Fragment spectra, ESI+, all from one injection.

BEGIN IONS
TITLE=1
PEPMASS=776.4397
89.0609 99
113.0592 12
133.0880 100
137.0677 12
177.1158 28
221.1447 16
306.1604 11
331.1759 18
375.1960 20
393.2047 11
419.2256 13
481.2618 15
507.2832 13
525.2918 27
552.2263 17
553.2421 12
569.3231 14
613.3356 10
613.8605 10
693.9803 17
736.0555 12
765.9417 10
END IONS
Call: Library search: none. Formula: undetermined. tR 320 s.

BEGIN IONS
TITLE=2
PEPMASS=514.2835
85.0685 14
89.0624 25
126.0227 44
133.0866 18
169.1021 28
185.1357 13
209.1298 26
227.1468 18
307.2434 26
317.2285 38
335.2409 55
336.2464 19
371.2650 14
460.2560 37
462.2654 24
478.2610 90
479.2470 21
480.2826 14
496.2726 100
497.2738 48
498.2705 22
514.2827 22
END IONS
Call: C26H44NO7S+; most likely C26H43NO7S as [M+H]+. No structure assigned. tR 323 s.

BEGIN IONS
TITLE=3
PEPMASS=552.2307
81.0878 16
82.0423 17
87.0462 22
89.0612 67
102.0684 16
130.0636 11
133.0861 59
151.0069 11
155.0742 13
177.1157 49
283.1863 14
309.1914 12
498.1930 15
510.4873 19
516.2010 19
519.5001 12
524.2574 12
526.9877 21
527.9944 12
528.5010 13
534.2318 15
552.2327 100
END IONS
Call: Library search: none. Formula: undetermined. tR 327 s.

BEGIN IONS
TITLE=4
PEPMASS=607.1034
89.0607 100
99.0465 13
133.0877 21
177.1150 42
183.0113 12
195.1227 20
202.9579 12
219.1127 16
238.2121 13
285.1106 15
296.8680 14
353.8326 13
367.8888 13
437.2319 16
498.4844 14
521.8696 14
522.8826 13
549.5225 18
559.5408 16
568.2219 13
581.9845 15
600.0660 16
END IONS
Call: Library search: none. Formula: undetermined. tR 336 s.

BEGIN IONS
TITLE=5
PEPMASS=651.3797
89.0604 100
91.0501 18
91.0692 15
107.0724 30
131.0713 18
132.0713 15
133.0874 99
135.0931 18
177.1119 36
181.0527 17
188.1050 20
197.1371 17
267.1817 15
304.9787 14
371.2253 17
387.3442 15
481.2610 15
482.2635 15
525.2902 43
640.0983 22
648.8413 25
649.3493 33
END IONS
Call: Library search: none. Formula: undetermined. tR 339 s.

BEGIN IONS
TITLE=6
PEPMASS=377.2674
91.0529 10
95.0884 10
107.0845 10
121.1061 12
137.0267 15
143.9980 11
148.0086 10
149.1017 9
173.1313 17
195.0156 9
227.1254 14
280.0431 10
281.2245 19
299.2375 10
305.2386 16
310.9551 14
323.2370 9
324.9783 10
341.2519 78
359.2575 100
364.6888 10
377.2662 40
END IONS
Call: Ion formula C23H37O4+; adduct and structure open. A better scan would help confirm this. tR 351 s.

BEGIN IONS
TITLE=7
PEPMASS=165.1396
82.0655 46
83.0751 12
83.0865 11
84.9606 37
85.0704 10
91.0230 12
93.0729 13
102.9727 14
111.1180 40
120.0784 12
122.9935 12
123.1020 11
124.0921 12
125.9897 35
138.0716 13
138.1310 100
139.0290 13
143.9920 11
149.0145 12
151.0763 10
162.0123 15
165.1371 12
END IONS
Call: Ion formula C10H17N2+; adduct and structure open. A better scan would help confirm this. Some main peaks are unassigned, so the spectrum may be mixed. tR 365 s.

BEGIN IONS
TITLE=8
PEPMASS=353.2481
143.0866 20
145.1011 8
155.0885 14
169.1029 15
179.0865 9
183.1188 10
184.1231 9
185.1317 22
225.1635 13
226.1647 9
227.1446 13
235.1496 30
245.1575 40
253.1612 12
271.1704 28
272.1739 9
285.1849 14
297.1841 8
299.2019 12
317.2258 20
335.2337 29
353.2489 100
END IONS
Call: Ion formula probably C24H33O2+. A better scan would help confirm this. tR 377 s.

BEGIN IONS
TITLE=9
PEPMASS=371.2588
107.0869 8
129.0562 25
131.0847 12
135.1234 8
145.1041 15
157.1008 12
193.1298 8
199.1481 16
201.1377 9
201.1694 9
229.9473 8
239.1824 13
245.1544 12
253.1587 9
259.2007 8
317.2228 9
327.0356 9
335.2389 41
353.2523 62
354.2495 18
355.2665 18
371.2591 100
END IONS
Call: Ion formula C24H35O3+; adduct and structure open. tR 378 s.

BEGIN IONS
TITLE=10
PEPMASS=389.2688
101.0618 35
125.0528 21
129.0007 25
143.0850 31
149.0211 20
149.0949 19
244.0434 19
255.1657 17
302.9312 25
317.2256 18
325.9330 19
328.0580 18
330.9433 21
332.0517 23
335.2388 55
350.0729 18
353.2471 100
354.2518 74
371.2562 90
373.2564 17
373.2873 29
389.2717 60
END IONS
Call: Ion formula C24H37O4+; adduct and structure open. Some main peaks are unassigned, so the spectrum may be mixed. tR 380 s.

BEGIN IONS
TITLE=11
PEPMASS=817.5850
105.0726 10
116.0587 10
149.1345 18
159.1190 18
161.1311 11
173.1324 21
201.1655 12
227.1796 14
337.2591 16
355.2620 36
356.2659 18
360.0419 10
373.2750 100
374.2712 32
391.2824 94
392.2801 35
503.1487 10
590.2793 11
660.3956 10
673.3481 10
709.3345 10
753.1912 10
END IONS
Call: Ion formula C48H81O10+; adduct and structure open. tR 383 s.

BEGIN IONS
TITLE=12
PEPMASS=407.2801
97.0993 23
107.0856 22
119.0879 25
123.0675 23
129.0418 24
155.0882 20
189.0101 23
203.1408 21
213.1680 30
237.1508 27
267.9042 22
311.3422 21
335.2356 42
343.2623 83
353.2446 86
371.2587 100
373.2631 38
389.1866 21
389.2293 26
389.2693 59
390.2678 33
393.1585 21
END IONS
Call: Ion formula C24H39O5+; adduct and structure open. Some main peaks are unassigned, so the spectrum may be mixed. tR 399 s.

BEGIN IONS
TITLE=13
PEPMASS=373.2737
95.0873 12 C7H11+
121.1061 9
129.0566 35 C6H9O3+
152.9546 8
161.1358 14
169.1013 11
171.1181 11 C13H15+
184.1253 7
205.9998 7
213.1638 9
215.1826 12 C16H23+
227.1461 12 C16H19O+
229.2014 8
237.0708 8
239.1769 20
240.1838 9
263.9927 8
310.8637 11
325.1081 8
348.9996 9
355.2657 100 C24H35O2+
356.2621 12
END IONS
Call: Ion formula probably C24H37O3+. Estimated probability 0.86. tR 406 s.

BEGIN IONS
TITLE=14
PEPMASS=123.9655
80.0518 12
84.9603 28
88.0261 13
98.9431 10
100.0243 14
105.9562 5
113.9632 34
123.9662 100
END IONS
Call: Likely inorganic or metal-containing ion. Estimated probability 0.65. tR 407 s.

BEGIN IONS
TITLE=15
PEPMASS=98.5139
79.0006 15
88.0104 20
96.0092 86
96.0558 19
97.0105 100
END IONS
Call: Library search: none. Formula: undetermined. tR 441 s.

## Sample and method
Species: Mus musculus
Instrument: maXis 4G
Preparation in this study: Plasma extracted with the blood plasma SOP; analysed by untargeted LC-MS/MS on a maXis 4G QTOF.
Group: specific-pathogen-free mouse
Project: Nobel twin study blood plasma
Accession: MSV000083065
